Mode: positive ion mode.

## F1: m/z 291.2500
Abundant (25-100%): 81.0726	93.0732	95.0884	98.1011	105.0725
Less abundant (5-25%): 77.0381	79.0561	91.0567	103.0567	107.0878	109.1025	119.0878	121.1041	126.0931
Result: Unassigned. Retention 208 s.

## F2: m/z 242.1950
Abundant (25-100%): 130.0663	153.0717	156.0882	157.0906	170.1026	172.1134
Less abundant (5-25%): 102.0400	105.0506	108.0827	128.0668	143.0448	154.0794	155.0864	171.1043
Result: No confident match or formula. Retention 250 s.

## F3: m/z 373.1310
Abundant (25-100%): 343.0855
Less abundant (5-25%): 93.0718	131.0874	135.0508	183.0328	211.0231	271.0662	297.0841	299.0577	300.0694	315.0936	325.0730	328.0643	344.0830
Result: C20H21O7+; most likely C20H20O7 as [M+H]+. No structure assigned. Much of the strong signal is not assigned to this ion. Retention 193 s.

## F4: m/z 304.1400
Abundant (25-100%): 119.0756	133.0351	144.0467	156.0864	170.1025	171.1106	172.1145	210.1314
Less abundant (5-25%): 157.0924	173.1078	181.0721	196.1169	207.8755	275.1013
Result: Low-mass fragments fit 173.1078 C11H13N2+. Retention 249 s.

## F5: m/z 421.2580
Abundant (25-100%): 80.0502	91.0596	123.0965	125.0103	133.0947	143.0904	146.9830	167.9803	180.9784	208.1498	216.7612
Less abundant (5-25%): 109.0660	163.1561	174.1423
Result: Low-mass fragments fit 163.1561 C6H19N4O+, 109.0660 C7H9O+, 80.0502 C5H6N+. Retention 231 s.

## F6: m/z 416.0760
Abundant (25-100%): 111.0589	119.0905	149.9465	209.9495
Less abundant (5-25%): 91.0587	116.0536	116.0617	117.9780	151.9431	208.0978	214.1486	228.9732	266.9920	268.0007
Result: Unassigned. Retention 197 s.

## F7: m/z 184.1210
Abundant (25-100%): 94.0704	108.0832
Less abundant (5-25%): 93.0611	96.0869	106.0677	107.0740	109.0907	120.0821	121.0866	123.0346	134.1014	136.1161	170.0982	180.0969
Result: Unassigned. Retention 229 s.

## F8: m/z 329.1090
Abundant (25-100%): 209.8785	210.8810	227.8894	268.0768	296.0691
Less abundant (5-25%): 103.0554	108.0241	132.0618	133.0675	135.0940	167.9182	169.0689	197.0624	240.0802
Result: Low-mass fragments fit 103.0554 C8H7+. Retention 235 s.

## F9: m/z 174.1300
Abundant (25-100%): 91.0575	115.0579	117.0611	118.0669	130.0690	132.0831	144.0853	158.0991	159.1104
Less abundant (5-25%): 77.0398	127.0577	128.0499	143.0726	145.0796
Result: Tentative composition C12H16N+. This scan alone may not settle the call. Much of the strong signal is not assigned to this ion. Retention 242 s.

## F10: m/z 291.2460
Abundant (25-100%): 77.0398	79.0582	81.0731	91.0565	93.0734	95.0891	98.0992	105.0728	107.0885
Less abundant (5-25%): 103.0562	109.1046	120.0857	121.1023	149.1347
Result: Low-mass fragments fit 121.1023 C9H13+, 77.0398 C6H5+. Retention 207 s.

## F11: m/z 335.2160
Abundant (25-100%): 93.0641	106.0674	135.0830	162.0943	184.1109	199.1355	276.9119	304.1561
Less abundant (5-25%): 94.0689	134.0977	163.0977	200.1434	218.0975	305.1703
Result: Low-mass fragments fit 134.0977 C9H12N+. Retention 248 s.

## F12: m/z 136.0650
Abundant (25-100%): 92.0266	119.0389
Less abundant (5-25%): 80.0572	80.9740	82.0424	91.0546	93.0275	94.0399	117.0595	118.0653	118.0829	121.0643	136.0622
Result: Neutral losses: NH3 to 119.0389. Low-mass fragments fit 91.0546 C7H7+. Retention 241 s.

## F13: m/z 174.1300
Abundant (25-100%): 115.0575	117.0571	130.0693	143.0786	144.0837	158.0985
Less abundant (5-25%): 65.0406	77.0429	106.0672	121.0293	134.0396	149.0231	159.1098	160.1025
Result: Tentative composition C12H16N+. This scan alone may not settle the call. Much of the strong signal is not assigned to this ion. Retention 184 s.

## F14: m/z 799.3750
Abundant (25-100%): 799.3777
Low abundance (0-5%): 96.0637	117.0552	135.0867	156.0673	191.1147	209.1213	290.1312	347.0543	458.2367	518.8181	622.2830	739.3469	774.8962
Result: Low-mass fragments fit 156.0673 C7H10NO3+, 117.0552 C5H9O3+. Retention 186 s.

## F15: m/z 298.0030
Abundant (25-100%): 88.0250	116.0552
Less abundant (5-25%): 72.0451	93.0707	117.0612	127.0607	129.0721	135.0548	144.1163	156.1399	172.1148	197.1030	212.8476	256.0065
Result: Low-mass fragments fit 93.0707 C7H9+, 72.0451 C3H6NO+. Retention 211 s.

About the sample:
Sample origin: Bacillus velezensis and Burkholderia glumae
Instrument: Xevo G2 Q-Tof
Preparation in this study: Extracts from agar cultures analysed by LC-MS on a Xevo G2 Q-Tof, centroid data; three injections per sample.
Setting: co-culture zone, B. velezensis side
Treatment: co-culture with B. glumae
Data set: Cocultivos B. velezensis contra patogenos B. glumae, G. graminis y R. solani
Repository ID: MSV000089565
